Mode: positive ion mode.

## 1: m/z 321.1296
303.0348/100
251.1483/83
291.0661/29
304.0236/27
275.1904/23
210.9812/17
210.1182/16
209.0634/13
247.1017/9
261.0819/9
Tentative composition C15H22NaO6+. This scan alone may not settle the call. Some main peaks are unassigned, so the spectrum may be mixed. It comes off at 5.1 min.

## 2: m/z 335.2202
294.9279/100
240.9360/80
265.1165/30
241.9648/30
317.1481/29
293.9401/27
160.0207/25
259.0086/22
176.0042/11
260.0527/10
Tentative composition C20H31O4+. Some main peaks are unassigned, so the spectrum may be mixed. It comes off at 5.2 min.

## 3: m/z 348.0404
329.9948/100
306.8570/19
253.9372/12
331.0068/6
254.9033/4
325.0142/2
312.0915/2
Likely inorganic or metal-containing ion. This scan alone may not settle the call. Confidence 0.78. It comes off at 5.2 min.

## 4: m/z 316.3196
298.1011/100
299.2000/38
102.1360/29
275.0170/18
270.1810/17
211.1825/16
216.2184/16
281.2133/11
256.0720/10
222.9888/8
Tentative composition C19H42NO2+. Some main peaks are unassigned, so the spectrum may be mixed. It comes off at 5.2 min.

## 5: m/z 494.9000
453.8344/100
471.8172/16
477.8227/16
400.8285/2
Likely inorganic or metal-containing ion. This scan alone may not settle the call. Confidence 0.78. It comes off at 5.2 min.

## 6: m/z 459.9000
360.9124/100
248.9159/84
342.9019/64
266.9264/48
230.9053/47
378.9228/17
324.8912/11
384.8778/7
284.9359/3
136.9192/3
Likely inorganic or metal-containing ion. Confidence 0.80. It comes off at 5.2 min.

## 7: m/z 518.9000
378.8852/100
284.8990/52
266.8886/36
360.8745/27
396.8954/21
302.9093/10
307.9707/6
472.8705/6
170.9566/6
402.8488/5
Likely inorganic or metal-containing ion. Confidence 0.80. It comes off at 5.3 min.

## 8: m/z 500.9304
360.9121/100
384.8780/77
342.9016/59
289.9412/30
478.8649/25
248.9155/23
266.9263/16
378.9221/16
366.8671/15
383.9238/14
Likely inorganic or metal-containing ion. Confidence 0.80. It comes off at 5.3 min.

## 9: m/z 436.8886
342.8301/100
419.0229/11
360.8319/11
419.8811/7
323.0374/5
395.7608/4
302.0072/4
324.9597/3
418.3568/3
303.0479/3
Likely inorganic or metal-containing ion. This scan alone may not settle the call. Confidence 0.78. It comes off at 5.3 min.

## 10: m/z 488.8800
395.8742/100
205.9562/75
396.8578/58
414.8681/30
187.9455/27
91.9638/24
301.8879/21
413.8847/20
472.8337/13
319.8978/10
Likely inorganic or metal-containing ion. Confidence 0.80. It comes off at 5.3 min.

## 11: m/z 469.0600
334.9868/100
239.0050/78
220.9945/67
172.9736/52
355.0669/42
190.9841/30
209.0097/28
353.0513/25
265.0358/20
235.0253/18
Likely metal adduct ion. Confidence 0.51. It comes off at 5.3 min.

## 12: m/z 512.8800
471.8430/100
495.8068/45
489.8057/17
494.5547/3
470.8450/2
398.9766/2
Likely inorganic or metal-containing ion. Confidence 0.65. It comes off at 5.3 min.

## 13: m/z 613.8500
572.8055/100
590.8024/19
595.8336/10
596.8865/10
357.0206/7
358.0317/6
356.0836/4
Likely inorganic or metal-containing ion. This scan alone may not settle the call. Confidence 0.78. It comes off at 5.4 min.

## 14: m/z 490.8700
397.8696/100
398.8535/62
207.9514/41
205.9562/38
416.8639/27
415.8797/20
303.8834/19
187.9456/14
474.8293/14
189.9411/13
Likely inorganic or metal-containing ion. Confidence 0.80. It comes off at 5.4 min.

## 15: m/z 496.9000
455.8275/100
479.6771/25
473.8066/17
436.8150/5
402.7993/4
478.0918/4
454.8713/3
Likely inorganic or metal-containing ion. Confidence 0.80. It comes off at 5.4 min.

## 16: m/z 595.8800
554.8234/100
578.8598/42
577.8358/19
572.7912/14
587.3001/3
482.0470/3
Likely inorganic or metal-containing ion. Confidence 0.80. It comes off at 5.4 min.

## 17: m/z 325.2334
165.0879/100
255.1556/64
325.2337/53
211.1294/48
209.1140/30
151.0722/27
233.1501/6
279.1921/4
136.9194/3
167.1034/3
Ranked ion formulas (unconfirmed): C17H34NaO4+, score 0.26. It comes off at 5.5 min.

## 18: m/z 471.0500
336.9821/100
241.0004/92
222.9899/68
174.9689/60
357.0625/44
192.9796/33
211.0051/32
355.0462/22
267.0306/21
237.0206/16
Ranked ion formulas (unconfirmed): C18H19N2O9S2+, score 0.33. It comes off at 5.5 min.

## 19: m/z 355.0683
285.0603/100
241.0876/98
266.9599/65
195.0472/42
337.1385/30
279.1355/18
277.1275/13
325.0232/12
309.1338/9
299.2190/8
Likely siloxane background ion. This scan alone may not settle the call. Confidence 0.93. It comes off at 5.6 min.

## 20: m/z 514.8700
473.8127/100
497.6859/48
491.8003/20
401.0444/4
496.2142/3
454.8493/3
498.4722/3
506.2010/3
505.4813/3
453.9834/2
Likely inorganic or metal-containing ion. Confidence 0.65. It comes off at 5.7 min.

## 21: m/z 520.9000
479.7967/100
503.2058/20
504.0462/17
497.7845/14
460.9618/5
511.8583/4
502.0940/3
Likely inorganic or metal-containing ion. This scan alone may not settle the call. Confidence 0.78. It comes off at 5.7 min.

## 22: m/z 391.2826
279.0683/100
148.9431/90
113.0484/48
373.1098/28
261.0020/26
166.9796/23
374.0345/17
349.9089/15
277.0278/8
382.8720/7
Tentative composition C24H39O4+. This scan alone may not settle the call. Some main peaks are unassigned, so the spectrum may be mixed. It comes off at 5.8 min.

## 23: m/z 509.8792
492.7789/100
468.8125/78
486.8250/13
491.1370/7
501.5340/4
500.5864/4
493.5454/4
Likely inorganic or metal-containing ion. This scan alone may not settle the call. Confidence 0.78. It comes off at 5.8 min.

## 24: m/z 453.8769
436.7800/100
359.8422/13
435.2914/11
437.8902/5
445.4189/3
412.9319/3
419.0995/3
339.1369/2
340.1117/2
Likely inorganic or metal-containing ion. This scan alone may not settle the call. Confidence 0.78. It comes off at 5.9 min.

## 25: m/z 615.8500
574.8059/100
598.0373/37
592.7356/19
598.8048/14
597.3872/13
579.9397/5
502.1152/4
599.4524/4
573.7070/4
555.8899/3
Likely inorganic or metal-containing ion. This scan alone may not settle the call. Confidence 0.78. It comes off at 5.9 min.

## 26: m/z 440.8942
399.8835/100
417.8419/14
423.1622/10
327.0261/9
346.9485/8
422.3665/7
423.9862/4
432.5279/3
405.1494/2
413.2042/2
Likely inorganic or metal-containing ion. This scan alone may not settle the call. Confidence 0.78. It comes off at 5.9 min.

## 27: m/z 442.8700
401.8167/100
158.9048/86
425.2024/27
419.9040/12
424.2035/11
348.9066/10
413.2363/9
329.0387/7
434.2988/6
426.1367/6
Likely inorganic or metal-containing ion. This scan alone may not settle the call. Confidence 0.77. It comes off at 5.9 min.

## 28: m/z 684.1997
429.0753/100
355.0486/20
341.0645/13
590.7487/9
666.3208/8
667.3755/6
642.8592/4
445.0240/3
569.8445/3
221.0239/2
Likely siloxane background ion. This scan alone may not settle the call. Confidence 0.93. It comes off at 6.1 min.

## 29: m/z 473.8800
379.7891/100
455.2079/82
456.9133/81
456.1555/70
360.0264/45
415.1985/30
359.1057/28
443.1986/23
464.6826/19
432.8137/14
Likely inorganic or metal-containing ion. This scan alone may not settle the call. Confidence 0.78. It comes off at 6.1 min.

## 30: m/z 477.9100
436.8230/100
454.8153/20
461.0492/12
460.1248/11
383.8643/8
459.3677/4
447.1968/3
Likely inorganic or metal-containing ion. This scan alone may not settle the call. Confidence 0.78. It comes off at 6.2 min.

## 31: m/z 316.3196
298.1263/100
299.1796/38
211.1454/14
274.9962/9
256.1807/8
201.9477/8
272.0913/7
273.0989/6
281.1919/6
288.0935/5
Tentative composition C19H42NO2+. Some main peaks are unassigned, so the spectrum may be mixed. It comes off at 6.2 min.

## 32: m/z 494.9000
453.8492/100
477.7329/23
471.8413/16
Likely inorganic or metal-containing ion. Confidence 0.80. It comes off at 6.3 min.

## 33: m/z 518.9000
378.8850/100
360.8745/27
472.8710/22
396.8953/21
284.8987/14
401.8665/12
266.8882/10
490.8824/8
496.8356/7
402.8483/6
Likely inorganic or metal-containing ion. Confidence 0.80. It comes off at 6.3 min.

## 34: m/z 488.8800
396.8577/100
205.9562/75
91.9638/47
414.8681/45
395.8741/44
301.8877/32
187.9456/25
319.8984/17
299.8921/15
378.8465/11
Likely inorganic or metal-containing ion. Confidence 0.80. It comes off at 6.4 min.

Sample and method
Source: Homo sapiens
Mass spectrometer: LTQ Orbitrap Velos
Preparation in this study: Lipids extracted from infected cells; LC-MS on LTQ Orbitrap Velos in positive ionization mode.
Sample metadata: material: cells; method: lipidomics, positive ionization, LTQ Orbitrap Velos; treatment: icSARS-CoV delta ORF6 mutant infection; time: 72 h post-infection; strain: 2B4; dose: MOI 5
Title: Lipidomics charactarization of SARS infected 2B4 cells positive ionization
